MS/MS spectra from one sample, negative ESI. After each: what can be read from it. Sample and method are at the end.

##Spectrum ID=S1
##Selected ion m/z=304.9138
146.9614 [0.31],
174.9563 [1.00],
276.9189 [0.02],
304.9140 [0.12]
Likely inorganic or metal-containing ion. A better scan would help confirm this.

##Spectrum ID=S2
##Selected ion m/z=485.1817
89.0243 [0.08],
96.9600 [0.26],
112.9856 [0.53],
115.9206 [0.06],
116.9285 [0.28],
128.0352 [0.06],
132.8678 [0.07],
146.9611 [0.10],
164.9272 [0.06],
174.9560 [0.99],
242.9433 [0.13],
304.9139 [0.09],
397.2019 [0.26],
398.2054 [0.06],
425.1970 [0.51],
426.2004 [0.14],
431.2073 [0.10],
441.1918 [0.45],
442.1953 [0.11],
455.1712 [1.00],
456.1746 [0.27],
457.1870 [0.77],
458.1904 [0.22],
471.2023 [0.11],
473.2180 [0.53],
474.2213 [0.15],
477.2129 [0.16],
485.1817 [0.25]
Main product ions: 457.1870 C25H29O8-, 455.1712 C25H27O8-. Tentative composition C26H29O9-. Some main peaks are unassigned, so the spectrum may be mixed.

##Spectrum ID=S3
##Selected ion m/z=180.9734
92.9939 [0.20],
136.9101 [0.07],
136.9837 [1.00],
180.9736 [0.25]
Likely inorganic or metal-containing ion.

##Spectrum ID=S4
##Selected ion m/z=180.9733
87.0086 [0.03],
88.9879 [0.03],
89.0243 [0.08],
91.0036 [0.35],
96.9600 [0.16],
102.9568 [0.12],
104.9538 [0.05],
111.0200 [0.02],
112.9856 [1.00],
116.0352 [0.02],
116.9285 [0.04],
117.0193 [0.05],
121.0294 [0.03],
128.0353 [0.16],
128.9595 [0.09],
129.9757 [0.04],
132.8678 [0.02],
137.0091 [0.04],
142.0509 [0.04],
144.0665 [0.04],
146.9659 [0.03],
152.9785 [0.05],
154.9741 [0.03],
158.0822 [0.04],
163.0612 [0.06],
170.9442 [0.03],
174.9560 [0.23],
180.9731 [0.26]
Likely inorganic or metal-containing ion.

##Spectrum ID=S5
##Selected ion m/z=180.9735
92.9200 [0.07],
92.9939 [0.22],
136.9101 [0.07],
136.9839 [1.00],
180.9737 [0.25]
Likely inorganic or metal-containing ion.

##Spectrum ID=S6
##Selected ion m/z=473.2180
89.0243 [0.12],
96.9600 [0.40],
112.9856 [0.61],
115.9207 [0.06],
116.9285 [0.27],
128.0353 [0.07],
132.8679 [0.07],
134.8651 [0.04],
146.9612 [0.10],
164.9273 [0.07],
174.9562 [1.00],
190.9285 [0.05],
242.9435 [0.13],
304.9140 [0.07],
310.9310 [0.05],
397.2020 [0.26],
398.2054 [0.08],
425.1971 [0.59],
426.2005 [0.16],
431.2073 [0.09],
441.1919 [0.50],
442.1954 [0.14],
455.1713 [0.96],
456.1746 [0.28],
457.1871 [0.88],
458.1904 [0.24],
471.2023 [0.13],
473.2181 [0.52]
The ion is C26H33O8-. A better scan would help confirm this.

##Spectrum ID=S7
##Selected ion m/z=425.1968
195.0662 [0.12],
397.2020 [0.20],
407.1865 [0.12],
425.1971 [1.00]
Peaks explained: 407.1865 C25H27O5-, 397.2020 C24H29O5-, 195.0662 C10H11O4-. Likely formula C25H30O6 ([M-H]-, ion C25H29O6-).

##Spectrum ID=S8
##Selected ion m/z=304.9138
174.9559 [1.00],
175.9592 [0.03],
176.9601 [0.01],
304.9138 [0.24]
Likely inorganic or metal-containing ion. A better scan would help confirm this.

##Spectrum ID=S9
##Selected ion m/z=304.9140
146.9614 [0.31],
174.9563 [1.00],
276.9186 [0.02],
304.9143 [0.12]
Likely inorganic or metal-containing ion. A better scan would help confirm this.

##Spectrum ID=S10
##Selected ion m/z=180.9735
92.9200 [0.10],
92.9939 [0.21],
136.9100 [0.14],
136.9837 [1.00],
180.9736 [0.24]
Likely inorganic or metal-containing ion.

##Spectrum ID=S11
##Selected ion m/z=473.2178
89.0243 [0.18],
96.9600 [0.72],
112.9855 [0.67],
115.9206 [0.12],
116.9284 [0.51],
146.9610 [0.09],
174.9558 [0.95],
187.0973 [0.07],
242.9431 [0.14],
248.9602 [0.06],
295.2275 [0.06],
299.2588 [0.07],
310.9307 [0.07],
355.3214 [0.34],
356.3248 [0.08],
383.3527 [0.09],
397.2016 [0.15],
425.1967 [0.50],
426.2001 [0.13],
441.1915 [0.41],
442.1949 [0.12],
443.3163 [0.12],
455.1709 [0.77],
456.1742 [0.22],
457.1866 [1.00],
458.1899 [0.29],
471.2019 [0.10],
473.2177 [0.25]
Losses from the precursor: CH4O to 441.1915. Small ions: 89.0243 C3H5O3-.

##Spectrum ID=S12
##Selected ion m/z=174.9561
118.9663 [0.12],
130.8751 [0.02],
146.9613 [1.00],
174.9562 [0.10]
Reads as calcium adduct ion (CaC3H3O6-).

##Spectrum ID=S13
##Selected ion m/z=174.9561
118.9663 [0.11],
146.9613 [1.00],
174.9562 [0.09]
Reads as calcium adduct ion (CaC3H3O6-).

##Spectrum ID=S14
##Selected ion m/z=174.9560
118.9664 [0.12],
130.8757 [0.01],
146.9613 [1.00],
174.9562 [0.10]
Reads as calcium adduct ion (CaC3H3O6-).
